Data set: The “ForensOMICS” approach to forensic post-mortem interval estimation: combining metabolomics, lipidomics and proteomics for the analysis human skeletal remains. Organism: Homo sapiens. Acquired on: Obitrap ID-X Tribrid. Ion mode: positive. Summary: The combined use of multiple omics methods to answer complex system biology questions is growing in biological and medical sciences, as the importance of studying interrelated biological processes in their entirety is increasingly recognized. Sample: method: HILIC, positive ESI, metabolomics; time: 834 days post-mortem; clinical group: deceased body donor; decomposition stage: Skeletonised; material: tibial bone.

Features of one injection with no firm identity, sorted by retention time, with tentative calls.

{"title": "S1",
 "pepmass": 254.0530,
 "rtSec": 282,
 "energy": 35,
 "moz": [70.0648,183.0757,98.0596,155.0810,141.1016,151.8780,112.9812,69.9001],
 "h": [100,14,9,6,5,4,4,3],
 "annotation": ["C4H8N+","C8H11N2O3+ (H2KNO lost)","C5H8NO+","C7H11N2O2+ (CH2KNO2 lost)","C7H13N2O+","","",""]}
Interpretation: Ion C8H13KN3O4+, likely [M+K]+ of C8H13N3O4; structure open. Another ion of the same compound would help confirm this. The spectrum may be mixed.

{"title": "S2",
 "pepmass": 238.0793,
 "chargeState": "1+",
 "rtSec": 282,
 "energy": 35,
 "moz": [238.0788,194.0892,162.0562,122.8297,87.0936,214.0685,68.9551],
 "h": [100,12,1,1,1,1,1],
 "annotation": ["C8H13N3NaO4+ (precursor)","C7H13N3NaO2+ (CO2 lost)","","","","",""]}
Interpretation: Best ion formula, uncertain: C8H13N3NaO4+. A better scan would help confirm this.

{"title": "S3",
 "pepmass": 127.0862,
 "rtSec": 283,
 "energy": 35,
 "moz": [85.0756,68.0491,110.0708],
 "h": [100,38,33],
 "annotation": ["C4H9N2+ (C2H2O lost)","C4H6N+ (C2H5NO lost)",""]}
Interpretation: Ion C6H11N2O+, likely [M+H]+ of C6H10N2O; structure open. The spectrum may be mixed.

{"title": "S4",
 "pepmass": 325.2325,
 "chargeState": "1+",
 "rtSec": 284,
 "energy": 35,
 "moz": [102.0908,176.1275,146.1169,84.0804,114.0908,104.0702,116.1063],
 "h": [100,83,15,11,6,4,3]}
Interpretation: Formula candidates: C14H33N2O6+ (97% of fragment height).

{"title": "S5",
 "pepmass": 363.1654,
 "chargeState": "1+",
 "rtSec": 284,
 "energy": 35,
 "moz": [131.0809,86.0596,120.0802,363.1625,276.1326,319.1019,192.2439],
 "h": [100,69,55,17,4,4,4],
 "annotation": ["C5H11N2O2+","C4H8NO+","C8H10N+","C17H23N4O5+ (precursor)","C14H18N3O3+ (C3H5NO2 lost)","",""]}
Interpretation: Ion C17H23N4O5+, likely [M+H]+ of C17H22N4O5; structure open.
Structure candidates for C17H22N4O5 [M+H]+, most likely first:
NC(=O)C1CC(O)CN1C(=O)C(Cc1ccccc1)NC(=O)CNC=O (in silico) 0.14
something else 0.86

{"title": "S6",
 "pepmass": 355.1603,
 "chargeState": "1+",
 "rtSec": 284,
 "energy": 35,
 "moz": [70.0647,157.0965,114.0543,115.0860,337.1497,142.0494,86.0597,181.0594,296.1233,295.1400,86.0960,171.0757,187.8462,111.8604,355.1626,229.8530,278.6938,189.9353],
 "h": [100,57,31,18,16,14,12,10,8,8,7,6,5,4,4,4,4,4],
 "annotation": ["C4H8N+","C7H13N2O2+","C5H8NO2+","C5H11N2O+","C15H21N4O5+ (H2O lost)","C6H8NO3+","C4H8NO+","C8H9N2O3+","C13H18N3O5+ (C2H5NO lost)","","C5H12N+","C7H11N2O3+","","","C15H23N4O6+ (precursor)","","",""]}
Interpretation: Best ion formula, uncertain: C15H23N4O6+.

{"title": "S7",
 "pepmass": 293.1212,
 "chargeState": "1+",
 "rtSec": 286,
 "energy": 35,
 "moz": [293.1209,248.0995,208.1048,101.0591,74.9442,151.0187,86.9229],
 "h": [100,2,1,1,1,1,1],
 "annotation": ["C11H18N4NaO4+ (precursor)","C10H15N3NaO3+ (CH3NO lost)","C8H15N3NaO2+ (C3H3NO2 lost)","C5H9O2+","","",""]}
Interpretation: Best ion formula, uncertain: C11H18N4NaO4+. A better scan would help confirm this.

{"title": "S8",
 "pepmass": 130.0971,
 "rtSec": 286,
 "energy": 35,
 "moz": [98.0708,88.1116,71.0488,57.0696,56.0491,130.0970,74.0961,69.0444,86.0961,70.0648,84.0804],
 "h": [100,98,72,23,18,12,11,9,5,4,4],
 "annotation": ["C4H8N3+ (CH4O lost)","","C4H7O+ (CH5N3 lost)","C4H9+ (CH3N3O lost)","C3H6N+ (C2H6N2O lost)","C5H12N3O+ (precursor)","C4H12N+ (CN2O lost)","C3H5N2+ (C2H7NO lost)","","C4H8N+ (CH4N2O lost)",""]}
Interpretation: Ion C5H12N3O+, likely [M+H]+ of C5H11N3O; structure open. The spectrum may be mixed.
Structure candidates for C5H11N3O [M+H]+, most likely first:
5-(methoxymethyl)-4,5-dihydro-1H-imidazol-2-amine, COCC1CN=C(N)N1 0.13
1-azido-4-methoxybutane, COCCCCN=[N+]=[N-] 0.07
something else 0.80

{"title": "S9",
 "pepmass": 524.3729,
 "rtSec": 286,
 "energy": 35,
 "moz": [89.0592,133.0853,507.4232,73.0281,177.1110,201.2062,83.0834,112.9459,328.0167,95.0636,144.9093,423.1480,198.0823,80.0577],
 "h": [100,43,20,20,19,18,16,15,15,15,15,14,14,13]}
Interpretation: No annotation. The spectrum may be mixed.

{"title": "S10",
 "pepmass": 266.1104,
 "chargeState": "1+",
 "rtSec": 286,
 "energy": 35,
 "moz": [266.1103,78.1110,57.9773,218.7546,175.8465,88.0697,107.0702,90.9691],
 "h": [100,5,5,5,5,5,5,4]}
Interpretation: Ion formula C10H17N3NaO4+; adduct and structure open. Another ion of the same compound would help confirm this.

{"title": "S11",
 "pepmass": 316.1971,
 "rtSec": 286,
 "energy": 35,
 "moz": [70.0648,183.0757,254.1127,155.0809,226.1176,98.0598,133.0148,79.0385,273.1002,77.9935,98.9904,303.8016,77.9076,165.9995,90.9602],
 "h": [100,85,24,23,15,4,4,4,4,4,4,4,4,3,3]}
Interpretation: Not annotated.

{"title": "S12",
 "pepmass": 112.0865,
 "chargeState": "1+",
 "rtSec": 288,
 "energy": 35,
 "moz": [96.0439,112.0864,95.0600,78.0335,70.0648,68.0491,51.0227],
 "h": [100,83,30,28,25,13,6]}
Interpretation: Ion C5H10N3+, likely [M+H]+ of C5H9N3; structure open.

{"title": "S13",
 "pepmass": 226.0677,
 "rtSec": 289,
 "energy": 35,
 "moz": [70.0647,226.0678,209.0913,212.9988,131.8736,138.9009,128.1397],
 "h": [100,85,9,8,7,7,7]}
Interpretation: Formula candidates: C14H12NS+ (42% of fragment height). Top candidate: [M+H]+ of C14H11NS.

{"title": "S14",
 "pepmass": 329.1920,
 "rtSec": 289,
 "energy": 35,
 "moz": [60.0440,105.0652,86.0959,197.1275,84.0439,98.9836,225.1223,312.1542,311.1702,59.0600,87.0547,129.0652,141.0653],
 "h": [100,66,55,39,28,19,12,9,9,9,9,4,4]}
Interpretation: No confident match or formula. The spectrum may be mixed.

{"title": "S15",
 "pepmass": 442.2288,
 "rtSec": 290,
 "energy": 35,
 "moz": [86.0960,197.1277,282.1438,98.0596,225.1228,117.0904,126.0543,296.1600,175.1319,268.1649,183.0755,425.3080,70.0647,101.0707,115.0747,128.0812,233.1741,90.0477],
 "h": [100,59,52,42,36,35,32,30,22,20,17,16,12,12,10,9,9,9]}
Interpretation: Unassigned. The spectrum may be mixed.

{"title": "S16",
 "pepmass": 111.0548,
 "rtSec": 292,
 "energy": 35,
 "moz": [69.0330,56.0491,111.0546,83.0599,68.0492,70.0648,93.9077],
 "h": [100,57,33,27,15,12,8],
 "annotation": ["C4H5O+ (CH2N2 lost)","C3H6N+ (C2HNO lost)","C5H7N2O+ (precursor)","C4H7N2+ (CO lost)","C4H6N+ (HNCO lost)","",""]}
Interpretation: Ion C5H7N2O+, likely [M+H]+ of C5H6N2O; structure open.

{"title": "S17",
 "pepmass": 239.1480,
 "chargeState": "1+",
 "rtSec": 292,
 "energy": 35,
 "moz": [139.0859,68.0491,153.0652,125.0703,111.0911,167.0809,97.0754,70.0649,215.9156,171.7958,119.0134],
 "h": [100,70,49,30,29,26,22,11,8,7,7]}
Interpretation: Unassigned.

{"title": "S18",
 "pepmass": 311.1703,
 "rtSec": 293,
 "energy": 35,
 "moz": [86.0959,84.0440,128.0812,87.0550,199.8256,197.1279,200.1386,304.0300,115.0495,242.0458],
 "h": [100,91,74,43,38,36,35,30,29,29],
 "annotation": ["C5H12N+","C4H6NO+","C5H10N3O+","C3H7N2O+","","C10H17N2O2+","C9H18N3O2+","","C4H7N2O2+",""]}
Interpretation: Best ion formula, uncertain: C14H23N4O4+.
Structure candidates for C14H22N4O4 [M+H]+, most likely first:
CC=C1NC(=O)C(C(C)CC)NC(=O)CNC(=O)CNC1=O (in silico) 0.12
C=C(NC(=O)C(CC(C)C)NC(=O)C1CCC(=O)N1)C(N)=O (in silico) 0.04
something else 0.84

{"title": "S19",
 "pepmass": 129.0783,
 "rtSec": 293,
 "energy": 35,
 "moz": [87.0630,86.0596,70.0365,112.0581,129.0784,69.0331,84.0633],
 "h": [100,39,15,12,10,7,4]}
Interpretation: No confident match or formula. The spectrum may be mixed.

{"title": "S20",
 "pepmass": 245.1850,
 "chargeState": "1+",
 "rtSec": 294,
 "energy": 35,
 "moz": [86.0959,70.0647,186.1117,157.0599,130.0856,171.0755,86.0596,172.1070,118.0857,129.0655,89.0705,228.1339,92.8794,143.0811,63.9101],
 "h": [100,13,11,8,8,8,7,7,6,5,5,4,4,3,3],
 "annotation": ["C5H12N+","C4H8N+","C9H16NO3+ (C3H9N lost)","","C6H12NO2+","","C4H8NO+","","C5H12NO2+","C5H9N2O2+","C3H9N2O+","","","",""]}
Interpretation: Best ion formula, uncertain: C12H25N2O3+. Class: Carboxylic acids and derivatives.

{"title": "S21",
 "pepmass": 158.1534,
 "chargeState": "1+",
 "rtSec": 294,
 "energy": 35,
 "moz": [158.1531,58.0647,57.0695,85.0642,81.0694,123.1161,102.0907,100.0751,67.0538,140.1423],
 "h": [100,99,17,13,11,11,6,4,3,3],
 "annotation": ["C9H20NO+ (precursor)","C3H8N+","C4H9+","C5H9O+ (C4H11N lost)","C6H9+ (C3H11NO lost)","C9H15+ (H2O + NH3 lost)","C5H12NO+ (C4H8 lost)","","",""]}
Interpretation: Likely 2,2,6,6-Tetramethyl-4-piperidinol, CC1(C)CC(O)CC(C)(C)N1 (C9H19NO, [M+H]+).
Structure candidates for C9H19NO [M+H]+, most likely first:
2,2,6,6-Tetramethyl-4-piperidinol, CC1(C)CC(O)CC(C)(C)N1 0.76
something else 0.24

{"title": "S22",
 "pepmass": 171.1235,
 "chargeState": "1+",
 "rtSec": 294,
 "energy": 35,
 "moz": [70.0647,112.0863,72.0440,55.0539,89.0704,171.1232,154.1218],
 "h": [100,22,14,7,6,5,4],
 "annotation": ["C4H8N+","C5H10N3+ (C2H5NO lost)","C3H6NO+ (C4H9N3 lost)","C4H7+","C3H9N2O+ (C4H6N2 lost)","C7H15N4O+ (precursor)",""]}
Interpretation: Ion C7H15N4O+, likely [M+H]+ of C7H14N4O; structure open.
Structure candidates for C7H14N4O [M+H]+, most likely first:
CC(=O)NC1CCCN1C(=N)N (in silico) 0.14
CC(=O)NCCC1CN=C(N)N1 0.06
CNC(=O)C1CCCN1C(=N)N (in silico) 0.03
N=C(N)N1CCCC1CC(N)=O (in silico) 0.03
something else 0.74

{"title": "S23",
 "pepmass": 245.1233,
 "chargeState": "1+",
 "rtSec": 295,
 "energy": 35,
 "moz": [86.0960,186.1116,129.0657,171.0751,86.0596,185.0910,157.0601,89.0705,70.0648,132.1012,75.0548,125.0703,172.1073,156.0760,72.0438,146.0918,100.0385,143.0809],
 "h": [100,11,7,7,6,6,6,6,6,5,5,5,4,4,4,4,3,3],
 "annotation": ["C5H12N+","","C5H9N2O2+","C7H11N2O3+ (C2H6N2O lost)","C4H8NO+","C8H13N2O3+ (CH4N2O lost)","C6H9N2O3+ (C3H8N2O lost)","C3H9N2O+","C4H8N+","C6H14NO2+","C2H7N2O+","C6H9N2O+","C7H14N3O2+ (C2H3NO2 lost)","","","","",""]}
Interpretation: Ion C9H17N4O4+, likely [M+H]+ of C9H16N4O4; structure open. Class: Carboxylic acids and derivatives. The spectrum may be mixed.

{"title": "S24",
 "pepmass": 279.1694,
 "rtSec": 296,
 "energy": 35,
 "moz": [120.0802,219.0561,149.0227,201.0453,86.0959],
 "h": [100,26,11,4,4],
 "annotation": ["C8H10N+","","C8H5O3+","",""]}
Interpretation: Best ion formula, uncertain: C15H23N2O3+.

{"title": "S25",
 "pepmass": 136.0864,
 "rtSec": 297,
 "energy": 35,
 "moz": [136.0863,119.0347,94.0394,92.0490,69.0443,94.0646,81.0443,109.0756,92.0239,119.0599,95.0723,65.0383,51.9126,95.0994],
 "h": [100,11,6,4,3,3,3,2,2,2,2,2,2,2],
 "annotation": ["C7H10N3+ (precursor)","","C4H4N3+ (C3H6 lost)","C6H6N+ (CH4N2 lost)","C3H5N2+ (C4H5N lost)","C6H8N+ (CH2N2 lost)","C4H5N2+ (C3H5N lost)","C6H9N2+ (HCN lost)","C4H2N3+ (C3H8 lost)","C7H7N2+ (NH3 lost)","","C5H5+ (C2H5N3 lost)","",""]}
Interpretation: Ion C7H10N3+, likely [M+H]+ of C7H9N3; structure open. The spectrum may be mixed.
Structure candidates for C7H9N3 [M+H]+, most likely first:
4-aminobenzenecarboximidamide, N=C(N)c1ccc(N)cc1 0.24
2-phenylguanidine, NC(N)=Nc1ccccc1 0.04
3-aminobenzenecarboximidamide, N=C(N)c1cccc(N)c1 0.03
something else 0.69
